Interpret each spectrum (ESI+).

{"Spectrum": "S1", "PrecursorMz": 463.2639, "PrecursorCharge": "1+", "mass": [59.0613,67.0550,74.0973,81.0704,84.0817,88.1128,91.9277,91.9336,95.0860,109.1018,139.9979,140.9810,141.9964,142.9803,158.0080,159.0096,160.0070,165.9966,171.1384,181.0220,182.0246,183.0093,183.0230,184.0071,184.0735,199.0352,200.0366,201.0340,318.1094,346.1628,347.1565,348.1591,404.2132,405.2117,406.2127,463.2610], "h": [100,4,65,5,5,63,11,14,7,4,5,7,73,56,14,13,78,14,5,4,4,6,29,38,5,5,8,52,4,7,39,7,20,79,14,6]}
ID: Fragments with one fitting formula: 95.0860 C7H11+, 88.1128 C5H14N+, 84.0817 C5H10N+, 74.0973 C4H12N+, 59.0613 C2H7N2+. Retention 5.6 min.

{"Spectrum": "S2", "PrecursorMz": 202.1230, "PrecursorCharge": "1+", "mass": [102.0920,145.0884,173.0839,174.0916,175.0951,202.1229], "h": [1,1,2,42,3,100], "ann": ["","","","C11H12NO+ loss of C2H4","","C13H16NO+ precursor"]}
ID: [M+H]+ of C13H15NO; best candidate, uncertain: 6-ethoxy-2,4-dimethylquinoline, CCOc1ccc2nc(C)cc(C)c2c1. Likely class: Quinolines and derivatives. (p = 0.67). Retention 5.6 min.
Possible structures for C13H15NO [M+H]+ (probability): 0.67 6-ethoxy-2,4-dimethylquinoline, CCOc1ccc2nc(C)cc(C)c2c1 | 0.33 something else

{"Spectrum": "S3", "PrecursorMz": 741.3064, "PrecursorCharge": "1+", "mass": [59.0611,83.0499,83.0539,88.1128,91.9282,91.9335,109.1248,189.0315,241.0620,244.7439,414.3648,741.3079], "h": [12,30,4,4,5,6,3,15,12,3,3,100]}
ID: Fragments with one fitting formula: 88.1128 C5H14N+, 59.0611 C2H7N2+. Retention 5.5 min.

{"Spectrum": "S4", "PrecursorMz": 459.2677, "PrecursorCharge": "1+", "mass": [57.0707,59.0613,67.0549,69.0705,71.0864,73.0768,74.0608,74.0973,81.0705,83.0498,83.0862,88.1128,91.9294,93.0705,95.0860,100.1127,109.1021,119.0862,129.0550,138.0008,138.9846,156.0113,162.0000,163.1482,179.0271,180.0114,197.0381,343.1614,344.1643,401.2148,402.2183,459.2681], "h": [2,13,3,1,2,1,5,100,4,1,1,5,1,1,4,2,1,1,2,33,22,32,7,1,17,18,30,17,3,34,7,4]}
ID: Fragments with one fitting formula: 74.0973 C4H12N+, 59.0613 C2H7N2+. Ranked ion formulas (unconfirmed): C26H39N2O3S+ 0.23. Retention 5.6 min.

{"Spectrum": "S5", "PrecursorMz": 441.3946, "PrecursorCharge": "1+", "mass": [55.0552,57.0708,59.0613,69.0708,71.0865,74.0978,85.1019,87.0448,88.1128,91.9284,101.0605,103.1312,111.0447,112.0476,129.0546,147.0658,150.0503,241.1797,274.2444,311.2580], "h": [4,29,100,3,36,3,18,5,20,16,24,3,38,3,31,23,3,4,4,4], "ann": ["C4H7+","C4H9+","","","C5H11+","","C6H13+","C4H7O2+","","","C5H9O2+","","C6H7O2+","","C6H9O3+","C6H11O4+","","C14H25O3+","","C19H35O3+"]}
ID: C27H53O4+; most likely C27H52O4 as [M+H]+. No structure assigned. Likely class: Fatty Acyls. (p = 0.90). Retention 5.5 min.
Possible structures for C27H52O4 [M+H]+ (probability): 0.14 CCCCCCCCCCCCCOC(=O)CCCCC(=O)OCCCCCCCC (in silico) | 0.86 something else

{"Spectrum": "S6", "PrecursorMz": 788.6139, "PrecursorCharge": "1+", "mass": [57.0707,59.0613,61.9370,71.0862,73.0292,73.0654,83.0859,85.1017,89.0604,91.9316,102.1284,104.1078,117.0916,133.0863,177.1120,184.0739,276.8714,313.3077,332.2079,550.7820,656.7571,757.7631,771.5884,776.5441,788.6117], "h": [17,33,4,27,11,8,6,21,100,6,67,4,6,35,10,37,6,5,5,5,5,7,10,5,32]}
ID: Mass differences fit NH3 to 771.5884. Fragments with one fitting formula: 102.1284 C6H16N+, 89.0604 C4H9O2+, 85.1017 C6H13+, 83.0859 C6H11+, 73.0292 C3H5O2+, 71.0862 C5H11+, 59.0613 C2H7N2+, 57.0707 C4H9+. Possible markers: 89.0604 (polyethylene glycol unit). Retention 5.6 min.

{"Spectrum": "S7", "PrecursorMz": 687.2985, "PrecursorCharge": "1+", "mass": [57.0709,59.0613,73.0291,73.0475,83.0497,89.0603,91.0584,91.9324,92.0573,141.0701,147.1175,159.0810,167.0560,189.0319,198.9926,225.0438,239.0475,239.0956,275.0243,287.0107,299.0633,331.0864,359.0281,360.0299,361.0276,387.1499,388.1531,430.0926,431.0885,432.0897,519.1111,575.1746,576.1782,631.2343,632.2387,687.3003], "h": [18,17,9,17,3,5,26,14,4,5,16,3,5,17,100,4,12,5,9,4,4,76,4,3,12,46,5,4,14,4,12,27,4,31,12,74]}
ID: Fragments with one fitting formula: 147.1175 C11H15+, 73.0291 C3H5O2+, 59.0613 C2H7N2+, 57.0709 C4H9+. Retention 5.5 min.

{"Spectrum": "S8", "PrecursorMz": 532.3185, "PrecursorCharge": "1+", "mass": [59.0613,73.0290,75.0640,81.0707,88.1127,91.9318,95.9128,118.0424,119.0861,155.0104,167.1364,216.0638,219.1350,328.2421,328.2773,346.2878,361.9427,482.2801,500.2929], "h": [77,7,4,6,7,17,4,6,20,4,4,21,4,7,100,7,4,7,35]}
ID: Mass differences fit CH4O to 500.2929. Fragments with one fitting formula: 119.0861 C9H11+, 88.1127 C5H14N+, 81.0707 C6H9+, 73.0290 C3H5O2+, 59.0613 C2H7N2+. Retention 5.5 min.

{"Spectrum": "S9", "PrecursorMz": 814.5566, "PrecursorCharge": "1+", "mass": [59.0613,67.0550,86.0970,91.9294,146.9818,184.0734,202.1638,631.4926,632.4971,705.5224,756.4857,788.2213,814.5609], "h": [56,5,46,19,22,17,4,100,30,4,7,5,50], "ann": ["","C5H7+","C5H12N+","","C2H5NaO4P+","","","","","C40H75NaO6P+","C38H72NNaO10P+ loss of C4H10","","C42H82NNaO10P+ precursor"]}
ID: Probably PC 34:1;O2, C42H82NO10P, as [M+Na]+. (p = 0.77). Retention 5.6 min.

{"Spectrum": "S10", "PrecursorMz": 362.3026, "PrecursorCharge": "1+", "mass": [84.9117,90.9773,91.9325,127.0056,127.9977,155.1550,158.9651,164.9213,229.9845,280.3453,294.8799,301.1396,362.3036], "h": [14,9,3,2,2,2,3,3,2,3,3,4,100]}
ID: Best ion formula, uncertain: C21H41NNaO2+. Another ion of the same compound would help confirm this. Retention 5.5 min.

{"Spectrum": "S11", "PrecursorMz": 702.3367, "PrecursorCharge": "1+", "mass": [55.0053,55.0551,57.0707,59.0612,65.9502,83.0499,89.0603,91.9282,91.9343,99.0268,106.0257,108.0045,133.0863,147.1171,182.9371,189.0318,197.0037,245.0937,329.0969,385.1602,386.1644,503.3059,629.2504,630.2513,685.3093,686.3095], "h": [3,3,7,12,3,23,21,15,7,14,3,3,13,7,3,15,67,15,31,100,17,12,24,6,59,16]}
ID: Fragments with one fitting formula: 147.1171 C11H15+, 89.0603 C4H9O2+, 59.0612 C2H7N2+, 57.0707 C4H9+. Possible markers: 89.0603 (polyethylene glycol unit). Ranked ion formulas (unconfirmed): C34H48N5O11+ 0.12. Retention 5.4 min.

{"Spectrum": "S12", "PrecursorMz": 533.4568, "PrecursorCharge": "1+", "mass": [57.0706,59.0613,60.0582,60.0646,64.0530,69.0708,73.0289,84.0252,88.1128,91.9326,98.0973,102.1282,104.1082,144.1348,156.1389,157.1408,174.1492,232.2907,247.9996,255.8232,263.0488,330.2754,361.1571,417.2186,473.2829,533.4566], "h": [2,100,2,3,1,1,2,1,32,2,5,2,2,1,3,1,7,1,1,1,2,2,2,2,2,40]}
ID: Best ion formula, uncertain: C32H62NaO4+. Another ion of the same compound would help confirm this. Some main peaks are unassigned, so the spectrum may be mixed. Retention 5.6 min.

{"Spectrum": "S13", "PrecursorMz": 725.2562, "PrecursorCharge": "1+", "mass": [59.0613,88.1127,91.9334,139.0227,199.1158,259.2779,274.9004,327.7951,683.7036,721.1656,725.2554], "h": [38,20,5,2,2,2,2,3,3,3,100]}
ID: Fragments with one fitting formula: 88.1127 C5H14N+, 59.0613 C2H7N2+. Retention 5.5 min.

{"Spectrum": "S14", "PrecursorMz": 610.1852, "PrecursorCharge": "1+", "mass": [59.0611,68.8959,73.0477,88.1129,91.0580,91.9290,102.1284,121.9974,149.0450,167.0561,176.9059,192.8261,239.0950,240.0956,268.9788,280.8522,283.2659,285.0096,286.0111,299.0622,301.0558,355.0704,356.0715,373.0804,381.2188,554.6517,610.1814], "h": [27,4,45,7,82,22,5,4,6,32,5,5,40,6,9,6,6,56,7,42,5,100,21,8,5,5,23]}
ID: Likely siloxane background ion. (p = 0.95). Retention 5.4 min.

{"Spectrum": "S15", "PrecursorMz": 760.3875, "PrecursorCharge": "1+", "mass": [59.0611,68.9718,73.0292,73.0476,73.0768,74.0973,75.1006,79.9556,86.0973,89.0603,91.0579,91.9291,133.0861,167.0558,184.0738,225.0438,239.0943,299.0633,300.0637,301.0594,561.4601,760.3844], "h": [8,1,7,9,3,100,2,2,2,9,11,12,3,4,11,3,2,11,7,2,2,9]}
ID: Fragments with one fitting formula: 89.0603 C4H9O2+, 74.0973 C4H12N+, 73.0292 C3H5O2+, 59.0611 C2H7N2+. Retention 5.5 min.

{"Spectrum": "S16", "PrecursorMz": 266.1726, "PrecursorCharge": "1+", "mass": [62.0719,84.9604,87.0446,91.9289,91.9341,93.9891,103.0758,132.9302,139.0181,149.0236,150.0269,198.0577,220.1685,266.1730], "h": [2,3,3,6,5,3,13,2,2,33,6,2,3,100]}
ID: The ion is C13H25NNaO3+. Another ion of the same compound would help confirm this. Retention 5.5 min.

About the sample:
Species: Homo sapiens
Instrument: Q-Exactive
Preparation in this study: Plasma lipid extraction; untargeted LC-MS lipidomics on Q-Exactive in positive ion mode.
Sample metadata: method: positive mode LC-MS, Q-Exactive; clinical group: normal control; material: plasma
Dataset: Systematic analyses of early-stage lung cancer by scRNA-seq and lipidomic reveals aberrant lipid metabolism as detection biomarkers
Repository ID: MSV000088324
